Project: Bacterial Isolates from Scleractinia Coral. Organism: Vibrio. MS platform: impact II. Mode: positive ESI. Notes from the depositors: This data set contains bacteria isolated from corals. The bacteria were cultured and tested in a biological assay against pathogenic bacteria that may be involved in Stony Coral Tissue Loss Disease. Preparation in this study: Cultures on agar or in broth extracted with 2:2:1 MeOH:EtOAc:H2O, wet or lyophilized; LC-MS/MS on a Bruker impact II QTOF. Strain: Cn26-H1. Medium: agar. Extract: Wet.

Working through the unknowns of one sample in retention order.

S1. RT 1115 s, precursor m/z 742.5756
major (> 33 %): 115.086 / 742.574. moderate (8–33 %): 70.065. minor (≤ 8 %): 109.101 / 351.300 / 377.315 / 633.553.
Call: Fragments with one fitting formula: 115.086 C5H11N2O+, 70.065 C4H8N+.

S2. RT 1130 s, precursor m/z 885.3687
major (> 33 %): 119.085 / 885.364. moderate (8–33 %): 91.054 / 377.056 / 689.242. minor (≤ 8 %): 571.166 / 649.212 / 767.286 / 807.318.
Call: Fragments with one fitting formula: 119.085 C9H11+, 91.054 C7H7+.

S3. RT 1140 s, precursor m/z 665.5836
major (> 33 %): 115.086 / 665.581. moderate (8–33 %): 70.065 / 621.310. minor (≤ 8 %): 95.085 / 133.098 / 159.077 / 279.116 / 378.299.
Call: [M+H]+ of C40H76N2O5; a weak lead is CCCCCCCCCC=CCCCCCCCCCC(=O)OC(CCCCCC)CCCCCCC(=O)NC(CCCN)C(=O)O or something close to it. (p = 0.53).
Annotated peaks: 665.581 C40H77N2O5+ (precursor); 378.299 C23H40NO3+; 159.077 C6H11N2O3+; 115.086 C5H11N2O+; 70.065 C4H8N+

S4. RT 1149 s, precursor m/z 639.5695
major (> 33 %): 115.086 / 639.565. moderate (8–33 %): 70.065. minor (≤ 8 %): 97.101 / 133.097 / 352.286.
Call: Likely formula C38H74N2O5 ([M+H]+, ion C38H75N2O5+). Class: Carboxylic acids and derivatives. (p = 0.98).
Structure candidates for C38H74N2O5 [M+H]+, most likely first: CCCCCCCCCCCCCCCCC(=O)OC(CCCCCCCCCCCCC)CC(=O)NC(CCCN)C(=O)O (in silico), p=8%; CCCCCCCCCCCCCCCCC(=O)OC(CCCCCCCC)CCCCCCC(=O)NC(CCCN)C(=O)O, p=3%; CC(C)CCCCCCCCCCCCCC(=O)OC(CCCCCCCCCCC(C)C)CC(=O)NC(CCCN)C(=O)O (in silico), p=3%; not listed, p=86%
Annotated peaks: 639.565 C38H75N2O5+ (precursor); 352.286 C21H38NO3+; 133.097 C5H13N2O2+; 115.086 C5H11N2O+; 70.065 C4H8N+

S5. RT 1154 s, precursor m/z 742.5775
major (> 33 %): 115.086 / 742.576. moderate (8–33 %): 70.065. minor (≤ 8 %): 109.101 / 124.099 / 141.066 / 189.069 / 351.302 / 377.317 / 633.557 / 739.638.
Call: Fragments with one fitting formula: 115.086 C5H11N2O+, 70.065 C4H8N+.

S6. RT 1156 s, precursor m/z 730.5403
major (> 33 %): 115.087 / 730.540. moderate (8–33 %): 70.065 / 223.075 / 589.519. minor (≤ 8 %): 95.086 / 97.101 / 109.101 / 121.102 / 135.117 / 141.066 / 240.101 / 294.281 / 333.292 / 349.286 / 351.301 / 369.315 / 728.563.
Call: Ion formula probably C40H77NO8P+.

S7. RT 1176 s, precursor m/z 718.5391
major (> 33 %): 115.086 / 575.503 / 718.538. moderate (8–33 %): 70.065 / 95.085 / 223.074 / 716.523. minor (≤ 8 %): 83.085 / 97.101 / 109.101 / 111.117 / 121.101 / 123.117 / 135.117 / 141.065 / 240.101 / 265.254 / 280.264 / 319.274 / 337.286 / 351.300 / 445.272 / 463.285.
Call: Ion formula C39H77NO8P+; adduct and structure open. A better scan would help confirm this.

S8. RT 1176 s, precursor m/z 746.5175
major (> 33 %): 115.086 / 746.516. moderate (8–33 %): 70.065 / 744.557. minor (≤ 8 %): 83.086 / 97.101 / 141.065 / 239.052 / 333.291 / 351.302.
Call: Fragments with one fitting formula: 115.086 C5H11N2O+, 70.065 C4H8N+.

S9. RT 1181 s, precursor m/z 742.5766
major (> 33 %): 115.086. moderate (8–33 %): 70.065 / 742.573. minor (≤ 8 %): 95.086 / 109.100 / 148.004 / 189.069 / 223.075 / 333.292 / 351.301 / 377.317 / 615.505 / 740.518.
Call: Ion formula probably C42H81NO7P+. Another ion of the same compound would help confirm this. Some main peaks are unassigned, so the spectrum may be mixed.

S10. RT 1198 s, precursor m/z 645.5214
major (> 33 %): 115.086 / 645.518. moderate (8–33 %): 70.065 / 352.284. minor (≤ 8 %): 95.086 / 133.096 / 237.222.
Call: [M+H]+ of C39H68N2O5; a weak lead is CCC=CCC=CCC=CCC=CCCCCC(=O)OC(CCCCCCCC)CCCCCCC(=O)NC(CCCN)C(=O)O or something close to it. Class: Carboxylic acids and derivatives. (p = 0.53).
Structure candidates for C39H68N2O5 [M+H]+, most likely first: CCC=CCC=CCC=CCC=CCCCCC(=O)OC(CCCCCCCC)CCCCCCC(=O)NC(CCCN)C(=O)O, p=34%; CCC=CCC=CCC=CCC=CCCCCCCC(=O)OC(CCCCCC)CCCCCCC(=O)NC(CCCN)C(=O)O, p=4%; CCC=CCC=CCC=CCC=CCCC(=O)OC(CCCCCCCCC)CCCCCCCC(=O)NC(CCCN)C(=O)O, p=4%; not listed, p=58%
Annotated peaks: 645.518 C39H69N2O5+ (precursor); 352.284 C21H38NO3+; 237.222 C16H29O+; 133.096 C5H13N2O2+; 115.086 C5H11N2O+; 70.065 C4H8N+

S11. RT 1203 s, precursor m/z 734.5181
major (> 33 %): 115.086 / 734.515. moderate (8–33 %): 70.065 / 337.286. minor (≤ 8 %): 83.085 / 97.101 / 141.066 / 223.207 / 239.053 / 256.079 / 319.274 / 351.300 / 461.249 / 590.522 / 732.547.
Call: Fragments with one fitting formula: 115.086 C5H11N2O+, 70.065 C4H8N+.

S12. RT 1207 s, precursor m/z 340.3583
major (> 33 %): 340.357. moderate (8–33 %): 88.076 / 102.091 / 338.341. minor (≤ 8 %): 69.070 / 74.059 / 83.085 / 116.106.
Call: [M+H]+ of C22H45NO; a weak lead is Docosanamide, CCCCCCCCCCCCCCCCCCCCCC(N)=O or something close to it. Class: Fatty Acyls. (p = 0.67).
Structure candidates for C22H45NO [M+H]+, most likely first: Docosanamide, CCCCCCCCCCCCCCCCCCCCCC(N)=O, p=67%; not listed, p=33%
Annotated peaks: 340.357 C22H46NO+ (precursor); 116.106 C6H14NO+; 102.091 C5H12NO+; 88.076 C4H10NO+; 83.085 C6H11+; 74.059 C3H8NO+; 69.070 C5H9+

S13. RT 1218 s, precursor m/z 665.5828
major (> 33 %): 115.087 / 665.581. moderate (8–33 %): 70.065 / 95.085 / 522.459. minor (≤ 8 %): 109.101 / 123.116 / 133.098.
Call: [M+H]+ of C40H76N2O5; a weak lead is CCCCCCCCCC=CCCCCCCCCCC(=O)OC(CCCCCC)CCCCCCC(=O)NC(CCCN)C(=O)O or something close to it. Class: Carboxylic acids and derivatives. (p = 0.53).
Annotated peaks: 665.581 C40H77N2O5+ (precursor); 133.098 C5H13N2O2+; 123.116 C9H15+; 115.087 C5H11N2O+; 109.101 C8H13+; 95.085 C7H11+; 70.065 C4H8N+

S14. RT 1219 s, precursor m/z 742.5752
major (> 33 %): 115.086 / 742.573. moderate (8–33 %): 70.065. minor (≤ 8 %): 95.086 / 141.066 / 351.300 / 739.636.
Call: Fragments with one fitting formula: 141.066 C6H9N2O2+, 115.086 C5H11N2O+, 70.065 C4H8N+.

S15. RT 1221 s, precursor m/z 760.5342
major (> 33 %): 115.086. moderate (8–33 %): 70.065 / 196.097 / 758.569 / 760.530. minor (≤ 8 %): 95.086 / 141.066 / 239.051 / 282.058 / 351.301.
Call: Fragments with one fitting formula: 115.086 C5H11N2O+, 70.065 C4H8N+.

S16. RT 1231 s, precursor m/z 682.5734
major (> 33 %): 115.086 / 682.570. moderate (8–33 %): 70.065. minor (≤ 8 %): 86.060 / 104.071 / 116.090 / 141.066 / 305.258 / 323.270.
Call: Fragments with one fitting formula: 141.066 C6H9N2O2+, 115.086 C5H11N2O+, 104.071 C4H10NO2+, 70.065 C4H8N+.
